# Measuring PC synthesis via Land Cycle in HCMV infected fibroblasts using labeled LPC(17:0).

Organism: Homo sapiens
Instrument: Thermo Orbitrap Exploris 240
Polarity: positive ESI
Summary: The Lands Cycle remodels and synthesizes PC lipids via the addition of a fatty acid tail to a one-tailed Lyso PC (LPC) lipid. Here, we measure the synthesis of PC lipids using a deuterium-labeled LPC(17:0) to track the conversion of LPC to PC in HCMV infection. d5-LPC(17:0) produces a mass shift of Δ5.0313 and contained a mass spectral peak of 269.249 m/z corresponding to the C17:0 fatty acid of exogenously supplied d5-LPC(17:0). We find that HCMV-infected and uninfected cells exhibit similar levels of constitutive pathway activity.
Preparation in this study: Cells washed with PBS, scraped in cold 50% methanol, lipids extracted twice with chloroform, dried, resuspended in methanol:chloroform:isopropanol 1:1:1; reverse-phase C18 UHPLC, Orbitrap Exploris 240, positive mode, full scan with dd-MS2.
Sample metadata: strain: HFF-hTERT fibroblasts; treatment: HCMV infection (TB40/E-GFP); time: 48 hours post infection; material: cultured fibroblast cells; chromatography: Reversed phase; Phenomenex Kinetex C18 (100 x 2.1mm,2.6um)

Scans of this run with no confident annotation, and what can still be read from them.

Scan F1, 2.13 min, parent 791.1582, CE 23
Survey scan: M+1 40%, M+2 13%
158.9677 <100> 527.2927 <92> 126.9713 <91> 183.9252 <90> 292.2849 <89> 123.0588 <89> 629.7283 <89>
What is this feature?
Best ion formula, uncertain: C40H32NaO16+. This ion alone may not settle the call. Much of the strong signal is not assigned to this ion.

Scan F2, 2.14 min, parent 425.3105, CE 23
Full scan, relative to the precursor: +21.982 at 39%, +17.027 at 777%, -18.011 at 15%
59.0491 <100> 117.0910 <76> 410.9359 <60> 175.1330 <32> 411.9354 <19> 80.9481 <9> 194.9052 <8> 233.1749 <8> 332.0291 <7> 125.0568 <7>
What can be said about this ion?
[M+H]+ of C21H44O8, probably PPG (7), CC(O)COC(C)COC(C)COC(C)COC(C)COC(C)COC(C)CO. Class: Organooxygen compounds.
Peak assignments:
- 59.0491 C3H7O+
- 117.0910 C6H13O2+
- 175.1330 C9H19O3+
- 233.1749 C12H25O4+
Candidates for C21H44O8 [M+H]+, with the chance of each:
- PPG (7), CC(O)COC(C)COC(C)COC(C)COC(C)COC(C)COC(C)CO, p=0.76
- other, p=0.24

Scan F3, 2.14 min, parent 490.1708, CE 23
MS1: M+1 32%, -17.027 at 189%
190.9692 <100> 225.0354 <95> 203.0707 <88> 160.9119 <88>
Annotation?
Best ion formula, uncertain: C24H28NO10+. This ion alone may not settle the call.
Peak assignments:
- 190.9692 C4HNO8+•
- 203.0707 C12H11O3+

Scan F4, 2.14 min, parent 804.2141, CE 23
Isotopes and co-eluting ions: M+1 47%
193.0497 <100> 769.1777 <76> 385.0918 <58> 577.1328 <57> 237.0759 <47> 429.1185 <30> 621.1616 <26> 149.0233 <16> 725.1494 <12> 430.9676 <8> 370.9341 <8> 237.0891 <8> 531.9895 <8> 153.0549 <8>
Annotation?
C40H38NO17+; most likely C40H34O17 as [M+NH4]+. No structure assigned.
Peak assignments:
- 149.0233 C8H5O3+
- 153.0549 C8H9O3+
- 193.0497 C10H9O4+
- 237.0759 C12H13O5+
- 385.0918 C20H17O8+
- 429.1185 C22H21O9+
- 577.1328 C30H25O12+
- 621.1616 C32H29O13+
- 725.1494 C38H29O15+ (C2H9NO2 lost)
- 769.1777 C40H33O16+ (H2O + NH3 lost)
Candidates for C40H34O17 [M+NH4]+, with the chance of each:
- O=C(O)c1ccc(C(=O)OCCOC(=O)c2ccc(C(=O)OCCOC(=O)c3ccc(C(=O)OCCOC(=O)c4ccc(C(=O)OCCO)cc4)cc3)cc2)cc1, p=0.45
- other, p=0.55

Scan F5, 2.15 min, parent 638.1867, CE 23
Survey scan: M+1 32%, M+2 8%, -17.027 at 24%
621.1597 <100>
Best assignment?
Best ion formula, uncertain: C32H32NO13+.
Peak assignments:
- 621.1597 C32H29O13+ (NH3 lost)

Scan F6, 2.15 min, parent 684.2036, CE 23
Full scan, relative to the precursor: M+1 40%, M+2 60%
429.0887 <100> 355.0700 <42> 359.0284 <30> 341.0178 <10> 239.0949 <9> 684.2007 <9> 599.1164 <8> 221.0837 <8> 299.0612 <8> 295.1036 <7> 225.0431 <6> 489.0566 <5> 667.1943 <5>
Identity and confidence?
Likely siloxane background ion.

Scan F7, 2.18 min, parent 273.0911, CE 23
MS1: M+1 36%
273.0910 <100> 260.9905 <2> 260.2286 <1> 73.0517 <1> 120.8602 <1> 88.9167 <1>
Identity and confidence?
Best ion formula, uncertain: C19H13O2+. A better scan would help confirm this.

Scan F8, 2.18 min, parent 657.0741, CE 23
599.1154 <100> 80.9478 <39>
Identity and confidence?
Likely inorganic or metal-containing ion. A better scan would help confirm this.

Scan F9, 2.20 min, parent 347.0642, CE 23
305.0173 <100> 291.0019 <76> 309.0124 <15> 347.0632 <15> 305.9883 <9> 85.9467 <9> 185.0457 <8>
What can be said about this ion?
Losses from the precursor: C3H6 to 305.0173, C4H8 to 291.0019. Ranked ion formulas (unconfirmed): C18H20BrO2+ (60% of fragment height). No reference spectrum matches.

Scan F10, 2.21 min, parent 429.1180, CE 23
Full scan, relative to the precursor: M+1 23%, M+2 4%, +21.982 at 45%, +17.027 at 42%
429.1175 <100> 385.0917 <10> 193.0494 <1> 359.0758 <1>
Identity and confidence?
Best ion formula, uncertain: C22H21O9+.
Peak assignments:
- 193.0494 C10H9O4+
- 359.0758 C18H15O8+ (C4H6O lost)
- 385.0917 C20H17O8+ (C2H4O lost)
- 429.1175 C22H21O9+ (precursor)

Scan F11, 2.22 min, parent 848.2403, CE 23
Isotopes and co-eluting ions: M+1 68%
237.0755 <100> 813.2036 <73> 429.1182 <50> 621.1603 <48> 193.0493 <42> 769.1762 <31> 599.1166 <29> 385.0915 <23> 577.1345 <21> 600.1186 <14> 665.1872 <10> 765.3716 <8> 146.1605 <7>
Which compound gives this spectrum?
C42H42NO18+; most likely C42H38O18 as [M+NH4]+. No structure assigned.
Peak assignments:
- 193.0493 C10H9O4+
- 237.0755 C12H13O5+
- 385.0915 C20H17O8+
- 429.1182 C22H21O9+
- 577.1345 C30H25O12+
- 599.1166 C32H23O12+
- 621.1603 C32H29O13+
- 665.1872 C34H33O14+
- 769.1762 C40H33O16+ (C2H9NO2 lost)
- 813.2036 C42H37O17+ (H2O + NH3 lost)
Candidates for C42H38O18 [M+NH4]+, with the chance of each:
- O=C(OCCO)c1ccc(C(=O)OCCOC(=O)c2ccc(C(=O)OCCOC(=O)c3ccc(C(=O)OCCOC(=O)c4ccc(C(=O)OCCO)cc4)cc3)cc2)cc1, p=0.48
- other, p=0.52

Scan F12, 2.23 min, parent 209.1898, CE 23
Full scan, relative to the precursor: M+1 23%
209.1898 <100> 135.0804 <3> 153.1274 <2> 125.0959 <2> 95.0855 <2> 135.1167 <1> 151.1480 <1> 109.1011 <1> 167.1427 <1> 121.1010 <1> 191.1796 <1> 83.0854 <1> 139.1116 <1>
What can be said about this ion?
The ion is C14H25O+.
Peak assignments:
- 83.0854 C6H11+
- 95.0855 C7H11+
- 109.1011 C8H13+
- 121.1010 C9H13+ (C5H12O lost)
- 125.0959 C8H13O+ (C6H12 lost)
- 135.1167 C10H15+ (C4H10O lost)
- 139.1116 C9H15O+ (C5H10 lost)
- 151.1480 C11H19+ (C3H6O lost)
- 153.1274 C10H17O+ (C4H8 lost)
- 167.1427 C11H19O+ (C3H6 lost)
- 191.1796 C14H23+ (H2O lost)
- 209.1898 C14H25O+ (precursor)
Candidates, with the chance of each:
- 2,4,7,9-Tetramethyl-5-decyne-4,7-diol, CC(C)CC(C)(O)C#CC(C)(O)CC(C)C as [M+H-H2O]+, p=0.30
- 1,3a,7,7,7a-pentamethyl-3,4,5,6-tetrahydro-1H-inden-2-one, CC1C(=O)CC2(C)CCCC(C)(C)C12C as [M+H]+, p=0.06
- 2-hexyl-4,4-dimethylcyclohex-2-en-1-one, CCCCCCC1=CC(C)(C)CCC1=O as [M+H]+, p=0.03
- 3-hexyl-5,5-dimethylcyclohex-2-en-1-one, CCCCCCC1=CC(=O)CC(C)(C)C1 as [M+H]+, p=0.03
- other, p=0.58

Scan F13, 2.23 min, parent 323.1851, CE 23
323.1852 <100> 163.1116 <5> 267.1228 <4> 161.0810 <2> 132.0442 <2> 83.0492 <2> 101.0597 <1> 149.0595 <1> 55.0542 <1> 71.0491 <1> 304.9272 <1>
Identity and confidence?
Best ion formula, uncertain: C18H27O5+.
Peak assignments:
- 55.0542 C4H7+
- 71.0491 C4H7O+
- 83.0492 C5H7O+
- 101.0597 C5H9O2+
- 149.0595 C9H9O2+
- 161.0810 C7H13O4+
- 163.1116 C11H15O+
- 267.1228 C14H19O5+ (C4H8 lost)
- 323.1852 C18H27O5+ (precursor)
Candidates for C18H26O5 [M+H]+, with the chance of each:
- CC(C)(C)c1cc(CCC(=O)OCC2(CO)COC2)ccc1O (in silico), p=0.14
- other, p=0.86

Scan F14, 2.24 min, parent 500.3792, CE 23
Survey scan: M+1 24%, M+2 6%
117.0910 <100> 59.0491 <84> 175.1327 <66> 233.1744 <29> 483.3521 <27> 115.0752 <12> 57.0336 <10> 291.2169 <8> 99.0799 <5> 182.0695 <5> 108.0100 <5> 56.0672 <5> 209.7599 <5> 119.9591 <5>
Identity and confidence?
[M+NH4]+ of C24H50O9, probably PPG (8), CC(O)COC(C)COC(C)COC(C)COC(C)COC(C)COC(C)COC(C)CO. Class: Organooxygen compounds.
Peak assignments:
- 57.0336 C3H5O+
- 59.0491 C3H7O+
- 99.0799 C6H11O+
- 115.0752 C6H11O2+
- 117.0910 C6H13O2+
- 175.1327 C9H19O3+
- 233.1744 C12H25O4+
- 483.3521 C24H51O9+ (NH3 lost)
Candidates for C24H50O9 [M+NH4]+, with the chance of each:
- PPG (8), CC(O)COC(C)COC(C)COC(C)COC(C)COC(C)COC(C)COC(C)CO, p=0.70
- CC(O)COC(C)COC(C)COC(C)COCC(C)OCC(C)OCC(C)OCC(C)O, p=0.06
- other, p=0.24

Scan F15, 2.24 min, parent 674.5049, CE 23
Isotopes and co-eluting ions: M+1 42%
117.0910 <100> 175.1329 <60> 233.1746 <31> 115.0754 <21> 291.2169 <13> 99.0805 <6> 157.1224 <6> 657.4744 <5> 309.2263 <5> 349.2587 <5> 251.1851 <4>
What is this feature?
[M+NH4]+ of C33H68O12; best candidate, uncertain: PPG (11), CC(O)COC(C)COC(C)COC(C)COC(C)COC(C)COC(C)COC(C)COC(C)COC(C)COC(C)CO. Class: Organooxygen compounds.
Peak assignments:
- 99.0805 C6H11O+
- 115.0754 C6H11O2+
- 117.0910 C6H13O2+
- 157.1224 C9H17O2+
- 175.1329 C9H19O3+
- 233.1746 C12H25O4+
- 251.1851 C12H27O5+
- 291.2169 C15H31O5+
- 309.2263 C15H33O6+
- 349.2587 C18H37O6+
Candidates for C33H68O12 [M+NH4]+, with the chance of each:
- PPG (11), CC(O)COC(C)COC(C)COC(C)COC(C)COC(C)COC(C)COC(C)COC(C)COC(C)COC(C)CO, p=0.70
- other, p=0.30

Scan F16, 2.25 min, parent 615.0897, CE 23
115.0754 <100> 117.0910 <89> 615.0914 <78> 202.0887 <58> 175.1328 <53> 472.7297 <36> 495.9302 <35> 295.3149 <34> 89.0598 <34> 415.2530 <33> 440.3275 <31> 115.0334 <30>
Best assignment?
Best ion formula, uncertain: C30H24KO12+. This ion alone may not settle the call.

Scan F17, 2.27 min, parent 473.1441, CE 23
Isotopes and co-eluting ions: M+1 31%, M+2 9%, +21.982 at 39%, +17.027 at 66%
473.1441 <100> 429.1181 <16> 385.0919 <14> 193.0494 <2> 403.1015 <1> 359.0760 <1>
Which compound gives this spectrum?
Tentatively O=C1OCCOCCOC(=O)c2cccc(c2)C(=O)OCCOCCOC(=O)c2cccc1c2 or a related isomer (C24H24O10, [M+H]+).
Peak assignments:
- 193.0494 C10H9O4+
- 359.0760 C18H15O8+
- 385.0919 C20H17O8+ (C4H8O2 lost)
- 403.1015 C20H19O9+ (C4H6O lost)
- 429.1181 C22H21O9+ (C2H4O lost)
- 473.1441 C24H25O10+ (precursor)
Candidates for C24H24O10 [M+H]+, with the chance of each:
- O=C1OCCOCCOC(=O)c2ccc(cc2)C(=O)OCCOCCOC(=O)c2ccc1cc2, p=0.30
- O=C1OCCOCCOC(=O)c2cccc(c2)C(=O)OCCOCCOC(=O)c2cccc1c2, p=0.26
- O=C1OCCOCCOC(=O)c2ccccc2C(=O)OCCOCCOC(=O)c2ccccc21, p=0.05
- other, p=0.39

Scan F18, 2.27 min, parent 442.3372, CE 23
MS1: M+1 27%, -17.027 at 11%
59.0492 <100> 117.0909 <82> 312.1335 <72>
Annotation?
[M+NH4]+ of C21H44O8; best candidate, uncertain: PPG (7), CC(O)COC(C)COC(C)COC(C)COC(C)COC(C)COC(C)CO.
Peak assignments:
- 59.0492 C3H7O+
- 117.0909 C6H13O2+
Candidates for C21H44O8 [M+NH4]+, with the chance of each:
- PPG (7), CC(O)COC(C)COC(C)COC(C)COC(C)COC(C)COC(C)CO, p=0.59
- other, p=0.41

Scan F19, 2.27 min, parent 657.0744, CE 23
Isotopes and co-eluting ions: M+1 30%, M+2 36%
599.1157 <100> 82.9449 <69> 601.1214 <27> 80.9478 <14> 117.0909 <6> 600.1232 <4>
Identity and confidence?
Likely inorganic or metal-containing ion. A better scan would help confirm this.

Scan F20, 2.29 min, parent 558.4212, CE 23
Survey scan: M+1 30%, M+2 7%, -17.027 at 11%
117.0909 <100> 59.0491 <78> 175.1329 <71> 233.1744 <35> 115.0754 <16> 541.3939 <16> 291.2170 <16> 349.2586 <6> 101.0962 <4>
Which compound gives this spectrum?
[M+NH4]+ of C27H56O10, probably PPG (9), CC(O)COC(C)COC(C)COC(C)COC(C)COC(C)COC(C)COC(C)COC(C)CO. Class: Organooxygen compounds.
Peak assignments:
- 59.0491 C3H7O+
- 101.0962 C6H13O+
- 115.0754 C6H11O2+
- 117.0909 C6H13O2+
- 175.1329 C9H19O3+
- 233.1744 C12H25O4+
- 291.2170 C15H31O5+
- 541.3939 C27H57O10+ (NH3 lost)
Candidates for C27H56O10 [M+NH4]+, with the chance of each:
- PPG (9), CC(O)COC(C)COC(C)COC(C)COC(C)COC(C)COC(C)COC(C)COC(C)CO, p=0.87
- other, p=0.13

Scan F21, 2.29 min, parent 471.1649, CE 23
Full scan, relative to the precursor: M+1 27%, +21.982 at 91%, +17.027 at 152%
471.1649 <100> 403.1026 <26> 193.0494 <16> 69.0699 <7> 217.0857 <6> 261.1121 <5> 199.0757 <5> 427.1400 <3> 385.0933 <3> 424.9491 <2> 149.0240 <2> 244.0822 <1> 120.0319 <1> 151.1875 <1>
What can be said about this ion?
Best ion formula, uncertain: C25H27O9+.
Peak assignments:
- 69.0699 C5H9+
- 149.0240 C8H5O3+
- 193.0494 C10H9O4+
- 199.0757 C13H11O2+
- 217.0857 C13H13O3+
- 261.1121 C15H17O4+
- 403.1026 C20H19O9+ (C5H8 lost)
- 471.1649 C25H27O9+ (precursor)
Candidates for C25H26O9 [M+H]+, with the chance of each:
- O=C1OCCCCCOC(=O)c2ccc(cc2)C(=O)OCCOCCOC(=O)c2ccc1cc2 (in silico), p=0.09
- CC1(C)COC(=O)c2ccc(cc2)C(=O)OCCOCCOC(=O)c2ccc(cc2)C(=O)OC1 (in silico), p=0.03
- other, p=0.88

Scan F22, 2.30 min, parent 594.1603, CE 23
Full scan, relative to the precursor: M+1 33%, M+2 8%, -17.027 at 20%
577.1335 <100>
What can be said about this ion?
Best ion formula, uncertain: C30H28NO12+.
Peak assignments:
- 577.1335 C30H25O12+ (NH3 lost)

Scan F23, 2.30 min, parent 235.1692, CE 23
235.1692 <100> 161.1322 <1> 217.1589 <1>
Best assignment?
The ion is C15H23O2+. A better scan would help confirm this.
Peak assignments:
- 161.1322 C12H17+ (C3H6O2 lost)
- 217.1589 C15H21O+ (H2O lost)
- 235.1692 C15H23O2+ (precursor)
Candidates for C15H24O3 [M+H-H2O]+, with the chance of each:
- Colartin, CC1C(=O)OC2C1CCC1(C)CCCC(C)(O)C21, p=0.24
- other, p=0.76

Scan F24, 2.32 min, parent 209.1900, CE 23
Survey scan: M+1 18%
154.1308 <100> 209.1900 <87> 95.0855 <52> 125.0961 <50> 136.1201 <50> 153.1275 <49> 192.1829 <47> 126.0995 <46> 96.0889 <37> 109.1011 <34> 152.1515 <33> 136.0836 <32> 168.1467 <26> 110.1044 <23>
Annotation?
Best ion formula, uncertain: C14H25O+. Much of the strong signal is not assigned to this ion.

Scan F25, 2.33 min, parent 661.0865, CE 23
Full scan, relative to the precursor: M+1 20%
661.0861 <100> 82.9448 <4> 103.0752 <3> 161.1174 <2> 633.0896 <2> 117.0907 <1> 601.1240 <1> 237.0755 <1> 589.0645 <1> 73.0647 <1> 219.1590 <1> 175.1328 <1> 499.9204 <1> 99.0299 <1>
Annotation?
No formula scored well. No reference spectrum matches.

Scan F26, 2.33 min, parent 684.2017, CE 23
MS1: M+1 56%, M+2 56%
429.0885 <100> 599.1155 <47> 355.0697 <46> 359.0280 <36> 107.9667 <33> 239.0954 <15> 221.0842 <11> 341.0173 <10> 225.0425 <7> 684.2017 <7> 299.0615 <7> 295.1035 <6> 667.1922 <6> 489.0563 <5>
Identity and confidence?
Likely siloxane background ion.

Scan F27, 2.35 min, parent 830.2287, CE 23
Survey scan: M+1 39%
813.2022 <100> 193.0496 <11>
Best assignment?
[M+NH4]+ of C42H36O17; best candidate, uncertain: O=C1OCCOCCOC(=O)c2ccc(cc2)C(=O)OCCOC(=O)c2ccc(cc2)C(=O)OCCOC(=O)c2ccc(cc2)C(=O)OCCOC(=O)c2ccc1cc2.
Peak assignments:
- 193.0496 C10H9O4+
- 813.2022 C42H37O17+ (NH3 lost)
Candidates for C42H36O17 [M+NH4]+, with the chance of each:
- O=C1OCCOCCOC(=O)c2ccc(cc2)C(=O)OCCOC(=O)c2ccc(cc2)C(=O)OCCOC(=O)c2ccc(cc2)C(=O)OCCOC(=O)c2ccc1cc2, p=0.54
- other, p=0.46

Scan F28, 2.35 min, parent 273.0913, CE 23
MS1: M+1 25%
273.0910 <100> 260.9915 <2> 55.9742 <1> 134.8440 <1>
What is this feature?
Best ion formula, uncertain: C19H13O2+. A better scan would help confirm this.

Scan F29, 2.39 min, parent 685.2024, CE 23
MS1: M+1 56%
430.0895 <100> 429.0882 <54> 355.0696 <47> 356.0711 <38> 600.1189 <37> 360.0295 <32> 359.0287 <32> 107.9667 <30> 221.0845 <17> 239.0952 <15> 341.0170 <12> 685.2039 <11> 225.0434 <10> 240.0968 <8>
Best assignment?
Likely siloxane background ion.
